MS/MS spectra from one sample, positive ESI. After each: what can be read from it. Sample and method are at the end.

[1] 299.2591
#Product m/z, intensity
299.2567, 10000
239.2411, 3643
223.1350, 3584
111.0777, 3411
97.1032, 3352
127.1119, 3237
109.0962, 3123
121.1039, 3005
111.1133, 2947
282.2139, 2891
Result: Ion formula probably C18H35O3+. Much of the strong signal is not assigned to this ion. It comes off at 409 s.

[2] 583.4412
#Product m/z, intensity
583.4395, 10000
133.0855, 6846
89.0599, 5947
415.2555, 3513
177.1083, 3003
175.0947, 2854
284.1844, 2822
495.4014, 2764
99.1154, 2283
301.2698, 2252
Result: Ion formula C30H63O10+; adduct and structure open. A better scan would help confirm this. Much of the strong signal is not assigned to this ion. It comes off at 411 s.

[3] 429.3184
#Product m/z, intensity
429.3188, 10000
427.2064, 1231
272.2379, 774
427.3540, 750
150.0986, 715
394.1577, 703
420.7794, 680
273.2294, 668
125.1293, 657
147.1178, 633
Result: Ion formula probably C22H46NaO6+. This ion alone may not settle the call. It comes off at 416 s.

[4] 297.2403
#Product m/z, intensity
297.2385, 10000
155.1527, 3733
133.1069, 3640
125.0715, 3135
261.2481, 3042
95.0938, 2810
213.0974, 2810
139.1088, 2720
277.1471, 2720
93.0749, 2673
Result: Ion formula C16H34NaO3+; adduct and structure open. This ion alone may not settle the call. Much of the strong signal is not assigned to this ion. It comes off at 417 s.

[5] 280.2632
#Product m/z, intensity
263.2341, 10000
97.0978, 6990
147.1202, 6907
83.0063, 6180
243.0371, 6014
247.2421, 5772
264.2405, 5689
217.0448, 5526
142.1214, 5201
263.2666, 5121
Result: Formula: undetermined. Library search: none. It comes off at 421 s.

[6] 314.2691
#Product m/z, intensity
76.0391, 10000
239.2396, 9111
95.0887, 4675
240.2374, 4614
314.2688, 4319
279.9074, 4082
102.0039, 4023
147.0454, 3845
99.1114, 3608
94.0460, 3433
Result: Likely N-palmitoylglycine, CCCCCCCCCCCCCCCC(=O)NCC(=O)O or a close isomer (C18H35NO3, [M+H]+). Much of the strong signal is not assigned to this ion. It comes off at 423 s.

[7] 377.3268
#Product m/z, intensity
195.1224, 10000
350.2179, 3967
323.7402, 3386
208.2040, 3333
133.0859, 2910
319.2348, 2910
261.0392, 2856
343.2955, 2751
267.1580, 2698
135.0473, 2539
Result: Ion formula probably C21H45O5+. This ion alone may not settle the call. Much of the strong signal is not assigned to this ion. It comes off at 424 s.

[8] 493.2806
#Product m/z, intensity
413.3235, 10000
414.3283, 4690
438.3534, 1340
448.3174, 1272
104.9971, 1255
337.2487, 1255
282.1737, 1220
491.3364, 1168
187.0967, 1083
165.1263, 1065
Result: Neutral losses: SO3 to 413.3235. Formula: undetermined. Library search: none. It comes off at 426 s.

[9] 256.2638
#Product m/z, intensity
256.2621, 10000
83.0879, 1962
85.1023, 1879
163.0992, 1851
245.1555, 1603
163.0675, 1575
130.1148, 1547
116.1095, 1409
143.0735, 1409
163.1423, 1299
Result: Ion formula probably C16H34NO+. Much of the strong signal is not assigned to this ion. It comes off at 441 s.

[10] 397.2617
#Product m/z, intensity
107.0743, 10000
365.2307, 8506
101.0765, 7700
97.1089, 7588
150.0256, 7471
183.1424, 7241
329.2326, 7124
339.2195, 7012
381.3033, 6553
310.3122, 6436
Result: Formula: undetermined. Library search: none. It comes off at 441 s.

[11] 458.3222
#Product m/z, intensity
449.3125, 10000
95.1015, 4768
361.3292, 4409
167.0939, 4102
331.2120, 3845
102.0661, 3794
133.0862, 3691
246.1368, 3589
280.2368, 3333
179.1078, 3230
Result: By mass alone: 133.0862 C6H13O3+, 102.0661 C3H8N3O+. Commonly read as 133.0862 (polyethylene glycol unit), though other structures fit. Formula: undetermined. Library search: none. It comes off at 445 s.

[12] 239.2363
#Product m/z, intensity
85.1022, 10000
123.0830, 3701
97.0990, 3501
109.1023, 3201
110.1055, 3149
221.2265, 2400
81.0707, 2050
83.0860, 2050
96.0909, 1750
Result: Ion formula probably C16H31O+. May be an in-source fragment. It comes off at 449 s.

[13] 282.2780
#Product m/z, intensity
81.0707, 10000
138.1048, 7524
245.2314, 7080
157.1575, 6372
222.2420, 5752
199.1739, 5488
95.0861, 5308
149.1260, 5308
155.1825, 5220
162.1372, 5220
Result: By mass alone: 95.0861 C7H11+. Formula: undetermined. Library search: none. It comes off at 455 s.

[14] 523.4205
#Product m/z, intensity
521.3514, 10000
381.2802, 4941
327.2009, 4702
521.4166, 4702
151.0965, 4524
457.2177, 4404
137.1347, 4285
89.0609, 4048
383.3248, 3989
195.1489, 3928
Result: Ion formula probably C28H59O8+. This ion alone may not settle the call. Much of the strong signal is not assigned to this ion. It comes off at 457 s.

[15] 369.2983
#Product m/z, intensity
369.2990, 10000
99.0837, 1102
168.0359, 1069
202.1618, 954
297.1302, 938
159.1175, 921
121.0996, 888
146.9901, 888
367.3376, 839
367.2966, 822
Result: Ion formula probably C20H42NaO4+. This ion alone may not settle the call. It comes off at 461 s.

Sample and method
Sample origin: Homo sapiens
MS platform: maXis
Run details: material: skin swab; method: C18 reverse phase, ESI positive, maXis; clinical group: healthy; extract: ethanol-water (1:1)
Dataset: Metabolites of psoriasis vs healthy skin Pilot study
